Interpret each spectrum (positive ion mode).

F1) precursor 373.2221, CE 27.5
55.0551 ... 0.103 <C4H7+>
67.0551 ... 0.195 <C5H7+>
69.0342 ... 0.085 <C4H5O+>
69.0708 ... 0.138 <C5H9+>
79.0550 ... 0.081 <C6H7+>
81.0342 ... 0.103 <C5H5O+>
81.0706 ... 0.236 <C6H9+>
83.0498 ... 0.072 <C5H7O+>
83.0862 ... 0.090 <C6H11+>
85.0291 ... 0.098 <C4H5O2+>
91.0547 ... 0.087 <C7H7+>
93.0703 ... 0.143 <C7H9+>
95.0861 ... 0.338 <C7H11+>
105.0703 ... 0.112 <C8H9+>
107.0860 ... 0.212 <C8H11+>
109.0652 ... 0.087 <C7H9O+>
109.1016 ... 1.000 <C8H13+>
119.0859 ... 0.383 <C9H11+>
121.1014 ... 0.155 <C9H13+>
123.0809 ... 0.141 <C8H11O+>
123.1176 ... 0.108 <C9H15+>
133.1014 ... 0.242 <C10H13+>
135.1169 ... 0.930 <C10H15+>
137.0601 ... 0.176 <C8H9O2+>
137.0961 ... 0.145 <C9H13O+>
149.1327 ... 0.080 <C11H17+>
151.0755 ... 0.195 <C9H11O2+>
151.1118 ... 0.090 <C10H15O+>
151.1482 ... 0.129 <C11H19+>
175.1483 ... 0.444 <C13H19+ (C6H14O7 lost)>
193.1590 ... 0.640 <C13H21O+ (C6H12O6 lost)>
211.1694 ... 0.623 <C13H23O2+ (C6H10O5 lost)>
213.0548 ... 0.071
267.1371 ... 0.093
311.1266 ... 0.074
355.1520 ... 0.131
Call: C19H33O7+; most likely C19H32O7 as [M+H]+. No structure assigned. Class: Fatty Acyls. Estimated probability 0.95.
Possible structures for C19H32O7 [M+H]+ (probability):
  CC1=CC(=O)CC(C)(C)C1CCC(C)OC1OC(CO)C(O)C(O)C1O 0.12
  other 0.88

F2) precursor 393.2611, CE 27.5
56.9656 ... 0.006
57.0708 ... 0.027 <C4H9+>
58.0743 ... 0.005
67.0551 ... 0.007 <C5H7+>
69.0707 ... 0.005 <C5H9+>
71.0498 ... 0.005 <C4H7O+>
79.0551 ... 0.007 <C6H7+>
81.0702 ... 0.005 <C6H9+>
86.0464 ... 0.005
91.0544 ... 0.006 <C7H7+>
93.0707 ... 0.011 <C7H9+>
95.0861 ... 0.013 <C7H11+>
105.0705 ... 0.009 <C8H9+>
107.0860 ... 0.007 <C8H11+>
109.1014 ... 0.005 <C8H13+>
119.0859 ... 0.007 <C9H11+>
157.1019 ... 0.008 <C12H13+>
239.1820 ... 0.005
302.3690 ... 0.005
308.1979 ... 0.005
309.2002 ... 0.018
375.2482 ... 0.013
393.2611 ... 1.000 <C21H38NaO5+ precursor>
Call: Best ion formula, uncertain: C21H38NaO5+. Estimated probability 0.70.

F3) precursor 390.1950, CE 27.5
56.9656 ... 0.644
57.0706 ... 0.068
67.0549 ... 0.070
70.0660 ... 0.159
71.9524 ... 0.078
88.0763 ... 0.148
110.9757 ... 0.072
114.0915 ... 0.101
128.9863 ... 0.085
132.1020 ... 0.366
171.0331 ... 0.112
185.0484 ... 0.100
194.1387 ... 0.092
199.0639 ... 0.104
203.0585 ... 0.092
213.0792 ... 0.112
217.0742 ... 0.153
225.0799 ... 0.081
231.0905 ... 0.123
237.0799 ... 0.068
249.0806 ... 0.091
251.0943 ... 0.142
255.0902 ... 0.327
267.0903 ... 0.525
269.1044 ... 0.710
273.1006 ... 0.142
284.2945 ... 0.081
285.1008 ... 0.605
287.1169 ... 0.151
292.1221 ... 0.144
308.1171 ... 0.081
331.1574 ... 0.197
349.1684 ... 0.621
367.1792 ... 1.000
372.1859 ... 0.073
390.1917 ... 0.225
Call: Reads as metal adduct ion. Estimated probability 0.69.

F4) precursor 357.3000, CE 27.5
55.0551 ... 0.608 <C4H7+>
57.0344 ... 0.129 <C3H5O+>
57.0708 ... 0.406 <C4H9+>
67.0551 ... 0.765 <C5H7+>
69.0707 ... 0.984 <C5H9+>
71.0863 ... 0.237 <C5H11+>
79.0550 ... 0.426 <C6H7+>
81.0706 ... 0.910 <C6H9+>
83.0862 ... 0.699 <C6H11+>
85.1018 ... 0.124 <C6H13+>
91.0548 ... 0.085 <C7H7+>
93.0705 ... 0.628 <C7H9+>
95.0861 ... 0.850 <C7H11+>
97.0654 ... 0.240 <C6H9O+>
97.1017 ... 0.449 <C7H13+>
107.0860 ... 0.416 <C8H11+>
109.1016 ... 0.476 <C8H13+>
111.0810 ... 0.123 <C7H11O+>
111.1173 ... 0.156 <C8H15+>
121.1015 ... 0.927 <C9H13+>
123.1172 ... 0.188 <C9H15+>
135.1170 ... 0.683 <C10H15+>
137.1324 ... 0.086 <C10H17+>
139.1118 ... 0.078 <C9H15O+>
149.1327 ... 0.302 <C11H17+>
151.1479 ... 0.110 <C11H19+>
153.1276 ... 0.054 <C10H17O+>
163.1484 ... 0.144 <C12H19+ (C9H22O4 lost)>
165.1643 ... 0.108 <C12H21+ (C9H20O4 lost)>
177.1637 ... 0.060 <C13H21+ (C8H20O4 lost)>
191.1795 ... 0.064 <C14H23+ (C7H18O4 lost)>
247.2422 ... 0.803 <C18H31+ (C3H10O4 lost)>
265.2529 ... 1.000 <C18H33O+ (C3H8O3 lost)>
283.2629 ... 0.079 <C18H35O2+ (C3H6O2 lost)>
339.2895 ... 0.735 <C21H39O3+ (H2O lost)>
357.3002 ... 0.085 <C21H41O4+ precursor>
Call: A weak lead: MG 18:1, C21H40O4, [M+H]+. Estimated probability 0.51.

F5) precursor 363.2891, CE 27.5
57.0707 ... 0.048 <C4H9+>
67.0551 ... 0.042 <C5H7+>
69.0707 ... 0.040 <C5H9+>
71.0864 ... 0.041 <C5H11+>
81.0706 ... 0.081 <C6H9+>
93.0705 ... 0.028
95.0861 ... 0.075 <C7H11+>
109.0652 ... 0.155 <C7H9O+>
123.0807 ... 0.259 <C8H11O+>
179.1431 ... 0.918 <C12H19O+ (C11H20O2 lost)>
331.2639 ... 0.037 <C22H35O2+ (CH4O lost)>
363.2893 ... 1.000 <C23H39O3+ precursor>
Call: [M+H]+ of C23H38O3; a weak lead is methyl 11-(3,4-dimethyl-5-pentylfuran-2-yl)undec-10-enoate, CCCCCc1oc(C=CCCCCCCCCC(=O)OC)c(C)c1C or something close to it. Class: Fatty Acyls. Estimated probability 0.58.
Possible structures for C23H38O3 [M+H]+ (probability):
  methyl 11-(3,4-dimethyl-5-pentylfuran-2-yl)undec-10-enoate, CCCCCc1oc(C=CCCCCCCCCC(=O)OC)c(C)c1C 0.58
  other 0.42

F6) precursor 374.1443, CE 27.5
69.0343 ... 0.166 <C4H5O+>
81.0340 ... 0.088 <C5H5O+>
85.0291 ... 0.141 <C4H5O2+>
86.0971 ... 0.287
87.0083 ... 0.096 <C3H3O3+>
91.0549 ... 0.694 <C7H7+>
97.0289 ... 0.267 <C5H5O2+>
99.0444 ... 0.071 <C5H7O2+>
105.0190 ... 0.061 <C3H5O4+>
109.0290 ... 0.071 <C6H5O2+>
119.0492 ... 0.073 <C8H7O+>
123.0443 ... 1.000 <C7H7O2+>
127.0392 ... 0.300 <C6H7O3+>
135.0443 ... 0.049 <C8H7O2+>
137.0602 ... 0.072 <C8H9O2+>
145.0496 ... 0.188 <C6H9O4+>
147.0442 ... 0.205 <C9H7O2+>
149.0596 ... 0.070 <C9H9O2+>
161.0597 ... 0.095 <C10H9O2+>
163.0390 ... 0.073 <C9H7O3+>
175.0389 ... 0.145 <C10H7O3+ (C6H17NO6 lost)>
177.0548 ... 0.591 <C10H9O3+ (C6H15NO6 lost)>
189.0546 ... 0.138 <C11H9O3+ (C5H15NO6 lost)>
199.1804 ... 0.050
201.0544 ... 0.110 <C12H9O3+ (C4H15NO6 lost)>
205.0499 ... 0.206 <C11H9O4+ (C5H15NO5 lost)>
217.0498 ... 0.228
222.0762 ... 0.173 <C11H12NO4+ (C5H12O5 lost)>
229.0495 ... 0.095 <C13H9O4+ (C3H15NO5 lost)>
231.0498 ... 0.155 <C9H11O7+ (C7H13NO2 lost)>
234.0761 ... 0.365
246.0762 ... 0.109 <C13H12NO4+ (C3H12O5 lost)>
249.0602 ... 0.093 <C9H13O8+ (C7H11NO lost)>
311.0916 ... 0.127
339.0854 ... 0.109
356.1117 ... 0.109 <C16H20O9+•>
Call: Best ion formula, uncertain: C16H24NO9+. Estimated probability 0.83.

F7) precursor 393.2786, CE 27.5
67.0551 ... 0.086 <C5H7+>
79.0550 ... 0.161 <C6H7+>
81.0706 ... 0.309 <C6H9+>
91.0549 ... 0.132 <C7H7+>
93.0705 ... 0.306 <C7H9+>
95.0861 ... 0.229 <C7H11+>
105.0704 ... 0.217 <C8H9+>
107.0860 ... 0.425 <C8H11+>
109.1016 ... 0.102 <C8H13+>
119.0859 ... 0.331 <C9H11+>
121.1014 ... 0.212 <C9H13+>
131.0858 ... 0.170 <C10H11+>
133.1013 ... 0.179 <C10H13+>
135.1169 ... 0.199 <C10H15+>
143.0856 ... 0.106 <C11H11+>
145.1012 ... 0.228 <C11H13+>
147.1170 ... 0.194 <C11H15+>
157.1013 ... 0.138 <C12H13+>
159.1170 ... 0.283 <C12H15+>
161.1326 ... 0.191 <C12H17+>
169.1017 ... 0.090 <C13H13+>
171.1167 ... 0.112 <C13H15+>
173.1328 ... 0.198 <C13H17+>
175.1482 ... 0.080 <C13H19+>
185.1328 ... 0.096 <C14H17+>
187.1482 ... 0.233 <C14H19+>
199.1483 ... 0.131 <C15H19+ (C12H18O2 lost)>
201.1637 ... 0.089 <C15H21+ (C12H16O2 lost)>
211.1488 ... 0.076 <C16H19+ (C11H18O2 lost)>
213.1639 ... 0.177 <C16H21+ (C11H16O2 lost)>
225.1638 ... 0.102 <C17H21+ (C10H16O2 lost)>
239.1792 ... 0.083 <C18H23+ (C9H14O2 lost)>
259.1698 ... 0.086 <C17H23O2+ (C10H14 lost)>
297.1850 ... 0.081 <C20H25O2+ (C7H12 lost)>
347.2736 ... 0.272 <C26H35+ (CH2O2 lost)>
393.2772 ... 1.000 <C27H37O2+ precursor>
Call: C27H37O2+; most likely C27H36O2 as [M+H]+. No structure assigned. Class: Prenol lipids. Estimated probability 0.72.
Possible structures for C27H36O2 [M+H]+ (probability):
  3-hydroxy-10'-apo-alpha-carotenal, CC(C=CC=O)=CC=CC=C(C)C=CC=C(C)C=CC1C(C)=CC(O)CC1(C)C 0.37
  other 0.63

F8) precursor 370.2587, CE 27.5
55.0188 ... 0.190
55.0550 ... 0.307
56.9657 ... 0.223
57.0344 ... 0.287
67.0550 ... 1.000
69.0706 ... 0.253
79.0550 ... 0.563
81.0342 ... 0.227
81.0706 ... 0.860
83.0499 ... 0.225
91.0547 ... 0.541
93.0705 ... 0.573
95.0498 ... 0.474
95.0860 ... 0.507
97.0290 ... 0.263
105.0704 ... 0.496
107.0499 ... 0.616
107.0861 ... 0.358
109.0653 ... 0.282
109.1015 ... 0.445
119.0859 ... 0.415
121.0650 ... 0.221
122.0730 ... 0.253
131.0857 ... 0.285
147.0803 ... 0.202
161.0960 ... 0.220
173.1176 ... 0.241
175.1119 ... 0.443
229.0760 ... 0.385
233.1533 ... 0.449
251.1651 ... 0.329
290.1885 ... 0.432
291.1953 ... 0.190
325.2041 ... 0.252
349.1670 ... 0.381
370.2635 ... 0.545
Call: Low-mass fragments fit 173.1176 C9H17O3+, 161.0960 C11H13O+, 147.0803 C10H11O+, 131.0857 C10H11+, 121.0650 C8H9O+, 119.0859 C9H11+, 109.1015 C8H13+, 109.0653 C7H9O+, 107.0861 C8H11+, 107.0499 C7H7O+, 105.0704 C8H9+, 97.0290 C5H5O2+, 95.0860 C7H11+, 95.0498 C6H7O+, 93.0705 C7H9+, 91.0547 C7H7+, 81.0706 C6H9+, 81.0342 C5H5O+. No confident formula. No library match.

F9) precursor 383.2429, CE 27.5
55.0552 ... 0.084 <C4H7+>
59.0500 ... 0.047 <C3H7O+>
67.0551 ... 1.000 <C5H7+>
71.0499 ... 0.034
79.0549 ... 0.032
81.0706 ... 0.155 <C6H9+>
83.0862 ... 0.070 <C6H11+>
85.0655 ... 0.033
91.0549 ... 0.088 <C7H7+>
93.0705 ... 0.048 <C7H9+>
95.0861 ... 0.067 <C7H11+>
107.0861 ... 0.037
109.1016 ... 0.787 <C8H13+>
111.0808 ... 0.034
119.0859 ... 0.068 <C9H11+>
137.0962 ... 0.046 <C9H13O+>
155.1066 ... 0.072 <C9H15O2+>
173.1175 ... 0.265 <C9H17O3+>
383.2429 ... 0.498 <C21H35O6+ precursor>
Call: Best ion formula, uncertain: C21H35O6+. This spectrum alone may not be enough to confirm it. Estimated probability 0.59.

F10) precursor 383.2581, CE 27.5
55.0551 ... 0.185 <C4H7+>
67.0551 ... 0.621 <C5H7+>
69.0343 ... 0.150 <C4H5O+>
79.0549 ... 0.258 <C6H7+>
81.0706 ... 0.379 <C6H9+>
91.0548 ... 0.468 <C7H7+>
93.0704 ... 0.860 <C7H9+>
95.0498 ... 0.233 <C6H7O+>
95.0861 ... 0.370 <C7H11+>
97.0654 ... 0.155 <C6H9O+>
105.0703 ... 0.679 <C8H9+>
107.0860 ... 0.461 <C8H11+>
109.0652 ... 0.223 <C7H9O+>
109.1016 ... 0.470 <C8H13+>
119.0859 ... 0.493 <C9H11+>
121.1014 ... 0.451 <C9H13+>
123.0807 ... 0.267 <C8H11O+>
131.0858 ... 0.280 <C10H11+>
133.1013 ... 0.291 <C10H13+>
135.0806 ... 0.231 <C9H11O+>
142.0780 ... 0.163 <C11H10+•>
143.0855 ... 0.269 <C11H11+>
145.1013 ... 0.419 <C11H13+>
147.0805 ... 0.194 <C10H11O+>
147.1167 ... 0.144 <C11H15+>
149.0960 ... 0.181 <C10H13O+>
151.0753 ... 0.332 <C9H11O2+>
157.1013 ... 0.365 <C12H13+>
161.0963 ... 0.179 <C11H13O+>
165.0912 ... 0.286 <C10H13O2+>
175.1122 ... 0.147 <C12H15O+>
185.1330 ... 0.225 <C14H17+ (C11H18O3 lost)>
203.1430 ... 0.231 <C14H19O+ (C11H16O2 lost)>
221.1537 ... 0.621 <C14H21O2+ (C11H14O lost)>
365.2467 ... 0.178
383.2576 ... 1.000 <C25H35O3+ precursor>
Call: C25H35O3+; most likely C25H34O3 as [M+H]+. No structure assigned. Class: Prenol lipids. Estimated probability 0.74.
Possible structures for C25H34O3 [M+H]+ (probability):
  5,6-epoxy-3-hydroxy-5,6-dihydro-12'-apo-beta-caroten-12'-al, CC(C=O)=CC=CC=C(C)C=CC=C(C)C=CC12OC1(C)CC(O)CC2(C)C 0.25
  CC(C=O)=CC=CC=C(C)C=CC=C(C)C=C=C1C(C)(C)CC(O)CC1(C)O 0.04
  CC(C=CC=C(C)C=CC1=C(C)C(=O)C(O)CC1(C)C)=CC=CC=C(C)CO (in silico) 0.03
  other 0.68

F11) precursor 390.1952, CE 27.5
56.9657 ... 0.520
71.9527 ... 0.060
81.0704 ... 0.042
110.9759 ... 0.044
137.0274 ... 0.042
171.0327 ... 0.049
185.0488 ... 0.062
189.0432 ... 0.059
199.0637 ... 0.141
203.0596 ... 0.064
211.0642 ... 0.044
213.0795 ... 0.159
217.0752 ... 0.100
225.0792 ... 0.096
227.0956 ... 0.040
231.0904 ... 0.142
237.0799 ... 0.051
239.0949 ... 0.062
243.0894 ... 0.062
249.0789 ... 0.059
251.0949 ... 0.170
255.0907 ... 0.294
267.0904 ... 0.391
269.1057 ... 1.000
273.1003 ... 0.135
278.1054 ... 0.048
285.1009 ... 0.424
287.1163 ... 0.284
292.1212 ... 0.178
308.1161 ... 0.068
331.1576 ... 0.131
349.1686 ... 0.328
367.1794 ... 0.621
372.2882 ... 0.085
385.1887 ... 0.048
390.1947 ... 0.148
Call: Reads as metal adduct ion. Estimated probability 0.69.

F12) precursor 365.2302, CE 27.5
56.9658 ... 0.034
57.0344 ... 0.024 <C3H5O+>
61.0291 ... 0.023 <C2H5O2+>
67.0551 ... 0.060 <C5H7+>
69.0707 ... 0.019 <C5H9+>
69.8977 ... 0.018
79.0551 ... 0.040 <C6H7+>
81.0341 ... 0.022 <C5H5O+>
81.0705 ... 0.047 <C6H9+>
85.0290 ... 0.019 <C4H5O2+>
91.0547 ... 0.031 <C7H7+>
93.0704 ... 0.041 <C7H9+>
95.0496 ... 0.027 <C6H7O+>
95.0860 ... 0.029 <C7H11+>
97.0291 ... 0.017 <C5H5O2+>
105.0703 ... 0.028 <C8H9+>
107.0858 ... 0.026 <C8H11+>
109.0650 ... 0.019 <C7H9O+>
109.1015 ... 0.025 <C8H13+>
113.0601 ... 0.021 <C6H9O2+>
121.1015 ... 0.019 <C9H13+>
131.0855 ... 0.021 <C10H11+>
133.1015 ... 0.043 <C10H13+>
134.1047 ... 0.018
137.0571 ... 0.015 <C6H10NaO2+>
145.1012 ... 0.016 <C11H13+>
195.0998 ... 0.019 <C9H16NaO3+ (C10H18O2 lost)>
205.0837 ... 0.340 <C10H14NaO3+ (C9H20O2 lost)>
221.1146 ... 0.015 <C11H18NaO3+ (C8H16O2 lost)>
255.0910 ... 0.021
263.1251 ... 0.054 <C13H20NaO4+ (C6H14O lost)>
267.0900 ... 0.023
285.1003 ... 0.044
291.1957 ... 0.029 <C18H27O3+ (CH7NaO2 lost)>
347.2213 ... 0.015
365.2300 ... 1.000 <C19H34NaO5+ precursor>
Call: C19H34NaO5+; most likely C19H34O5 as [M+Na]+. No structure assigned. Estimated probability 0.85.

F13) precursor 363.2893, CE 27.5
55.0551 ... 0.038 <C4H7+>
67.0551 ... 0.050 <C5H7+>
69.0707 ... 0.095 <C5H9+>
79.0549 ... 0.032 <C6H7+>
81.0706 ... 0.085 <C6H9+>
83.0862 ... 0.031 <C6H11+>
91.0547 ... 0.019
93.0705 ... 0.038 <C7H9+>
95.0861 ... 0.084 <C7H11+>
105.0705 ... 0.035 <C8H9+>
107.0861 ... 0.048 <C8H11+>
109.0652 ... 0.071 <C7H9O+>
109.1017 ... 0.046 <C8H13+>
111.0807 ... 0.016
119.0857 ... 0.034 <C9H11+>
121.1015 ... 0.029 <C9H13+>
123.0808 ... 0.513 <C8H11O+>
123.1171 ... 0.017
133.1014 ... 0.024 <C10H13+>
135.0804 ... 0.038 <C9H11O+>
135.1169 ... 0.019
137.0964 ... 0.035 <C9H13O+>
149.1327 ... 0.022 <C11H17+>
179.1434 ... 0.114 <C12H19O+ (C11H20O2 lost)>
307.2270 ... 0.069 <C19H31O3+ (C4H8 lost)>
331.2638 ... 0.041 <C22H35O2+ (CH4O lost)>
363.2895 ... 1.000 <C23H39O3+ precursor>
Call: [M+H]+ of C23H38O3; a weak lead is methyl 11-(3,4-dimethyl-5-pentylfuran-2-yl)undec-10-enoate, CCCCCc1oc(C=CCCCCCCCCC(=O)OC)c(C)c1C or something close to it. Estimated probability 0.54.
Possible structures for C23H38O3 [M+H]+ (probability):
  methyl 11-(3,4-dimethyl-5-pentylfuran-2-yl)undec-10-enoate, CCCCCc1oc(C=CCCCCCCCCC(=O)OC)c(C)c1C 0.54
  other 0.46

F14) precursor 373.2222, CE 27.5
55.0552 ... 0.069 <C4H7+>
67.0551 ... 0.139 <C5H7+>
69.0344 ... 0.063 <C4H5O+>
69.0706 ... 0.110 <C5H9+>
81.0706 ... 0.149 <C6H9+>
83.0499 ... 0.084 <C5H7O+>
83.0862 ... 0.068 <C6H11+>
85.0292 ... 0.068 <C4H5O2+>
85.0653 ... 0.034
93.0704 ... 0.086 <C7H9+>
95.0861 ... 0.281 <C7H11+>
99.0808 ... 0.032
105.0704 ... 0.059 <C8H9+>
107.0860 ... 0.217 <C8H11+>
109.0652 ... 0.084 <C7H9O+>
109.1016 ... 0.977 <C8H13+>
119.0858 ... 0.371 <C9H11+>
121.1016 ... 0.127 <C9H13+>
123.0807 ... 0.121 <C8H11O+>
123.1171 ... 0.082 <C9H15+>
133.1013 ... 0.213 <C10H13+>
135.1170 ... 1.000 <C10H15+>
137.0962 ... 0.168 <C9H13O+>
149.1325 ... 0.073 <C11H17+>
151.1119 ... 0.079 <C10H15O+>
151.1481 ... 0.116 <C11H19+>
165.1635 ... 0.038
175.1483 ... 0.410 <C13H19+ (C6H14O7 lost)>
193.1589 ... 0.641 <C13H21O+ (C6H12O6 lost)>
211.1693 ... 0.607 <C13H23O2+ (C6H10O5 lost)>
Call: C19H33O7+; most likely C19H32O7 as [M+H]+. No structure assigned. Class: Fatty Acyls. Estimated probability 0.98.
Possible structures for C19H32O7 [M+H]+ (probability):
  CC1=CC(=O)CC(C)(C)C1CCC(C)OC1OC(CO)C(O)C(O)C1O 0.12
  other 0.88

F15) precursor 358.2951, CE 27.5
55.0553 ... 0.157 <C4H7+>
56.9656 ... 0.145
67.0551 ... 0.244 <C5H7+>
69.0707 ... 0.110 <C5H9+>
70.8922 ... 0.079
77.1019 ... 0.074
81.0706 ... 0.246 <C6H9+>
84.0812 ... 0.076 <C5H10N+>
85.0290 ... 0.095 <C4H5O2+>
87.0448 ... 1.000 <C4H7O2+>
91.0547 ... 0.135 <C7H7+>
93.0704 ... 0.121 <C7H9+>
95.0862 ... 0.123 <C7H11+>
98.9758 ... 0.118
105.0705 ... 0.114 <C8H9+>
107.0858 ... 0.091 <C8H11+>
121.1019 ... 0.083 <C9H13+>
133.1013 ... 0.081 <C10H13+>
137.0599 ... 0.149 <C8H9O2+>
151.0755 ... 0.085 <C9H11O2+>
178.0856 ... 0.082
206.0812 ... 0.144
267.0906 ... 0.089
298.2743 ... 0.129 <C18H36NO2+ (C2H4O2 lost)>
317.1964 ... 0.088
334.6578 ... 0.104
335.2073 ... 0.646
353.2168 ... 0.165
358.2945 ... 0.451 <C20H40NO4+ precursor>
Call: Best ion formula, uncertain: C20H40NO4+. Estimated probability 0.83.

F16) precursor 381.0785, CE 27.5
58.9958 ... 0.157 <C2H3S+>
65.0396 ... 0.093 <C5H5+>
74.0066 ... 0.475 <C2H4NS+>
76.0222 ... 0.242 <C2H6NS+>
86.0066 ... 0.090 <C3H4NS+>
86.9905 ... 0.163 <C3H3OS+>
88.0400 ... 0.101 <C3H6NO2+>
91.0549 ... 0.095 <C7H7+>
93.0341 ... 0.145 <C6H5O+>
95.0497 ... 0.456 <C6H7O+>
97.0110 ... 0.128 <C5H5S+>
105.0010 ... 0.131 <C3H5O2S+>
109.0111 ... 0.173 <C6H5S+>
120.0116 ... 0.646 <C3H6NO2S+>
121.0287 ... 0.328
122.0273 ... 0.441 <C3H8NO2S+>
125.0057 ... 0.181 <C6H5OS+>
132.0113 ... 0.118 <C4H6NO2S+>
135.0265 ... 0.249 <C8H7S+>
137.0055 ... 0.091 <C7H5OS+>
139.0391 ... 0.213
153.0006 ... 0.557
170.0271 ... 0.246 <C7H8NO2S+>
178.0320 ... 0.134 <C9H8NOS+>
179.0164 ... 0.140
196.0429 ... 0.258 <C9H10NO2S+ (C7H8ClN3O lost)>
197.0267 ... 0.158
224.0376 ... 0.088 <C10H10NO3S+ (C6H8ClN3 lost)>
225.0217 ... 0.346
242.0483 ... 0.958 <C13H9ClN3+ (C3H9NO3S lost)>
260.0589 ... 0.497 <C13H11ClN3O+ (C3H7NO2S lost)>
292.0303 ... 0.092 <C13H11ClN3OS+ (C3H7NO2 lost)>
318.0471 ... 0.199 <C15H13ClN3OS+ (CH5NO2 lost)>
363.0692 ... 0.096 <C16H16ClN4O2S+ (H2O lost)>
364.0523 ... 0.231 <C16H15ClN3O3S+ (NH3 lost)>
381.0785 ... 1.000 <C16H18ClN4O3S+ precursor>
Call: Best ion formula, uncertain: C16H18ClN4O3S+. Estimated probability 0.57.

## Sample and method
Source given for the study: Coffea arabica
MS platform: Q Exactive
Project: Reference metabolome of Coffea arabica, several tissues, redundant spectra removed
